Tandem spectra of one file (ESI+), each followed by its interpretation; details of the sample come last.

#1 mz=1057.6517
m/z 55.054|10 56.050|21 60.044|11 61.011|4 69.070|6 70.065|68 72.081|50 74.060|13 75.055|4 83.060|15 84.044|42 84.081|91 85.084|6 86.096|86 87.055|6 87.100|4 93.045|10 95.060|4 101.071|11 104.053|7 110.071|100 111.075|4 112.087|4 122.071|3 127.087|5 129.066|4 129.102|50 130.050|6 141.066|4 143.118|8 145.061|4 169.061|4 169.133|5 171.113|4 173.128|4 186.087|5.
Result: Small ions: 169.133 C9H17N2O+, 143.118 C7H15N2O+, 130.050 C5H8NO3+, 129.102 C6H13N2O+, 110.071 C5H8N3+, 101.071 C4H9N2O+, 93.045 C5H5N2+, 87.055 C3H7N2O+, 86.096 C5H12N+, 84.081 C5H10N+, 84.044 C4H6NO+, 83.060 C4H7N2+, 74.060 C3H8NO+, 72.081 C4H10N+, 70.065 C4H8N+, 69.070 C5H9+, 60.044 C2H6NO+, 56.050 C3H6N+, 55.054 C4H7+. Formula: undetermined. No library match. tR 251 s.

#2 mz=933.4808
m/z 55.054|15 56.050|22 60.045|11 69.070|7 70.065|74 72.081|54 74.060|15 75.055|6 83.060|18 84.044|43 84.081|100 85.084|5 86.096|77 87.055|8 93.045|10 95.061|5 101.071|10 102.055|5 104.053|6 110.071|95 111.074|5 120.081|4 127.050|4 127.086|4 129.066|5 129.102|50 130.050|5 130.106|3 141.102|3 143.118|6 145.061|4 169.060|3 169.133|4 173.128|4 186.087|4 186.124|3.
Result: Best ion formula, uncertain: C46H65N10O11+. Another ion of the same compound would help confirm this. tR 250 s.
Annotated peaks: 55.054 C4H7+ | 56.050 C3H6N+ | 60.045 C2H6NO+ | 69.070 C5H9+ | 70.065 C4H8N+ | 72.081 C4H10N+ | 74.060 C3H8NO+ | 75.055 C2H7N2O+ | 83.060 C4H7N2+ | 84.044 C4H6NO+ | 84.081 C5H10N+ | 86.096 C5H12N+ | 87.055 C3H7N2O+ | 93.045 C5H5N2+ | 95.061 C5H7N2+ | 101.071 C4H9N2O+ | 102.055 C4H8NO2+ | 110.071 C5H8N3+ | 120.081 C8H10N+ | 129.066 C5H9N2O2+ | 129.102 C6H13N2O+ | 130.050 C5H8NO3+ | 143.118 C7H15N2O+ | 145.061 C5H9N2O3+ | 169.133 C9H17N2O+ | 186.087 C7H12N3O3+

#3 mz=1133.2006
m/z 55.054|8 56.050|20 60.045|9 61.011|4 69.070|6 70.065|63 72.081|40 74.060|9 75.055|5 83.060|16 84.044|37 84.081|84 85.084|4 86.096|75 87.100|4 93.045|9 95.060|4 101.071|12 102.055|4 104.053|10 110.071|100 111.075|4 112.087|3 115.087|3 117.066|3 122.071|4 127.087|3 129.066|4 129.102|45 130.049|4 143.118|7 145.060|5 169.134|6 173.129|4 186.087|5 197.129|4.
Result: Small ions: 169.134 C9H17N2O+, 143.118 C7H15N2O+, 129.102 C6H13N2O+, 110.071 C5H8N3+, 101.071 C4H9N2O+, 93.045 C5H5N2+, 86.096 C5H12N+, 84.081 C5H10N+, 84.044 C4H6NO+, 83.060 C4H7N2+, 75.055 C2H7N2O+, 74.060 C3H8NO+, 72.081 C4H10N+, 70.065 C4H8N+, 69.070 C5H9+, 60.045 C2H6NO+, 56.050 C3H6N+, 55.054 C4H7+. Formula: undetermined. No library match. tR 251 s.

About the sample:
Source: Mus musculus
MS platform: Q Exactive
Run details: genotype: Baat knockout; material: kidney; extract: 70% methanol
Title: BAAT knockout mouse metabolome
Accession: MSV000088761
